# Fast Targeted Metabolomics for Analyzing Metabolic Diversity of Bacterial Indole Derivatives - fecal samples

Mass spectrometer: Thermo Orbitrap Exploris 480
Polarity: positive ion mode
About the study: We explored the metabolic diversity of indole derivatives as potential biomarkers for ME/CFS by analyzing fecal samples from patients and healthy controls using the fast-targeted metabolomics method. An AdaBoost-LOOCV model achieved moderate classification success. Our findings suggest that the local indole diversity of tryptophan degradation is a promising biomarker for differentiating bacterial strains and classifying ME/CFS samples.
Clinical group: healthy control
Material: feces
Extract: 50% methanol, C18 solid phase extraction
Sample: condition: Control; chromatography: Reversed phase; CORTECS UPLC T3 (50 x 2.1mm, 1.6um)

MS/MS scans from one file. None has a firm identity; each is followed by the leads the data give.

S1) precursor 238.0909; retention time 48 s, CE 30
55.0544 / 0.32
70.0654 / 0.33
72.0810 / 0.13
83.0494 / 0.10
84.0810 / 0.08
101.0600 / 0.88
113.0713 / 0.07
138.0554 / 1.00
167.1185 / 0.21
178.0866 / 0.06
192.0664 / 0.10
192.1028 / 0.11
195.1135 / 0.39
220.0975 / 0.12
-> Fragments with one fitting formula: 138.0554 C7H8NO2+, 113.0713 C5H9N2O+, 101.0600 C5H9O2+, 84.0810 C5H10N+, 83.0494 C5H7O+, 72.0810 C4H10N+, 70.0654 C4H8N+, 55.0544 C4H7+. Commonly read as 70.0654 (proline immonium), though other structures fit.

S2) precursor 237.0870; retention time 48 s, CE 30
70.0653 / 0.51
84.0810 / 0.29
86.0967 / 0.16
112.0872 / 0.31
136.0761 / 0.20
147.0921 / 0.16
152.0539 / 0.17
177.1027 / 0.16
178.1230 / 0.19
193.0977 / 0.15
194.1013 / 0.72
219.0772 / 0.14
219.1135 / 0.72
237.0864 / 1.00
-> Losses from the precursor: H2O to 219.0772, CO2 to 193.0977. Fragments with one fitting formula: 147.0921 C9H11N2+, 136.0761 C8H10NO+, 84.0810 C5H10N+, 70.0653 C4H8N+. Commonly read as 136.0761 (tyrosine immonium), 84.0810 (lysine or pipecolate immonium), 70.0653 (proline immonium), though other structures fit.

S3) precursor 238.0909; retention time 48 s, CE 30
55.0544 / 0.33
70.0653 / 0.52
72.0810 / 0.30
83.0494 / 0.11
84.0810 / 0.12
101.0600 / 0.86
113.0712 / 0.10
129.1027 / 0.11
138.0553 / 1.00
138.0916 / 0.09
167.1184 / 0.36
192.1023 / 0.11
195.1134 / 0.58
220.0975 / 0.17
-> Fragments with one fitting formula: 167.1184 C9H15N2O+, 138.0553 C7H8NO2+, 113.0712 C5H9N2O+, 101.0600 C5H9O2+, 84.0810 C5H10N+, 83.0494 C5H7O+, 72.0810 C4H10N+, 70.0653 C4H8N+, 55.0544 C4H7+. Commonly read as 70.0653 (proline immonium), though other structures fit.

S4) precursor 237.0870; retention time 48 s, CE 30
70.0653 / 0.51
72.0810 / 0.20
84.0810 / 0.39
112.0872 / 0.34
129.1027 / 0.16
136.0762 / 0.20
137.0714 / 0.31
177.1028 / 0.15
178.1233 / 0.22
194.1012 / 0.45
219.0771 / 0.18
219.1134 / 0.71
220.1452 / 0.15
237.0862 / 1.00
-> Ion formula probably C11H13N2O4+. The call may need more than this one scan.

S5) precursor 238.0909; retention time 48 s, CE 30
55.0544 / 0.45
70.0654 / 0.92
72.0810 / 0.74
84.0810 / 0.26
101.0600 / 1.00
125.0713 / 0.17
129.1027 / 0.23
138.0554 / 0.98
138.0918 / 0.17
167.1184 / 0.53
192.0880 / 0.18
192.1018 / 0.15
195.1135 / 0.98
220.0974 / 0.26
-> Fragments with one fitting formula: 138.0918 C8H12NO+, 138.0554 C7H8NO2+, 101.0600 C5H9O2+, 84.0810 C5H10N+, 72.0810 C4H10N+, 70.0654 C4H8N+, 55.0544 C4H7+. Commonly read as 84.0810 (lysine or pipecolate immonium), 70.0654 (proline immonium), though other structures fit.

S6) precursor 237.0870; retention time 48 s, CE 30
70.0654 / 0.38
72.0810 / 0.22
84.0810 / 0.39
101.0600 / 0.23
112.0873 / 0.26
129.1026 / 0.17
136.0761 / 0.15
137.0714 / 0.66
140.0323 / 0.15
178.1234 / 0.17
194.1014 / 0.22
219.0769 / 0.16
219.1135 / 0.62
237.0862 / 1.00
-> Losses from the precursor: H2O to 219.0769. Fragments with one fitting formula: 137.0714 C7H9N2O+, 136.0761 C8H10NO+, 101.0600 C5H9O2+, 84.0810 C5H10N+, 72.0810 C4H10N+, 70.0654 C4H8N+. Commonly read as 136.0761 (tyrosine immonium), 84.0810 (lysine or pipecolate immonium), 70.0654 (proline immonium), though other structures fit.

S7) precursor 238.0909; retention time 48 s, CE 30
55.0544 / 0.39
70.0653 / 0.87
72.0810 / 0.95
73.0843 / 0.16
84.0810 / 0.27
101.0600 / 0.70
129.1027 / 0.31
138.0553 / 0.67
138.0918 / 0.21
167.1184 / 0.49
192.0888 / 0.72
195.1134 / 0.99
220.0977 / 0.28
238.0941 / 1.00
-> Fragments with one fitting formula: 167.1184 C9H15N2O+, 138.0918 C8H12NO+, 138.0553 C7H8NO2+, 101.0600 C5H9O2+, 84.0810 C5H10N+, 72.0810 C4H10N+, 70.0653 C4H8N+, 55.0544 C4H7+. Commonly read as 84.0810 (lysine or pipecolate immonium), 70.0653 (proline immonium), though other structures fit.

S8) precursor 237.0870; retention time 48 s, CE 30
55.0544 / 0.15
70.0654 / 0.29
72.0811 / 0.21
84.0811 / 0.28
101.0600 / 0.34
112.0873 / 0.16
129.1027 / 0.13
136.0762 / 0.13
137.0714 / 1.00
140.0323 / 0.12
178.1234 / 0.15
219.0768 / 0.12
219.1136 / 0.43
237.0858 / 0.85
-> Losses from the precursor: H2O to 219.0768. Fragments with one fitting formula: 137.0714 C7H9N2O+, 136.0762 C8H10NO+, 101.0600 C5H9O2+, 84.0811 C5H10N+, 72.0811 C4H10N+, 70.0654 C4H8N+, 55.0544 C4H7+. Commonly read as 84.0811 (lysine or pipecolate immonium), 70.0654 (proline immonium), though other structures fit.
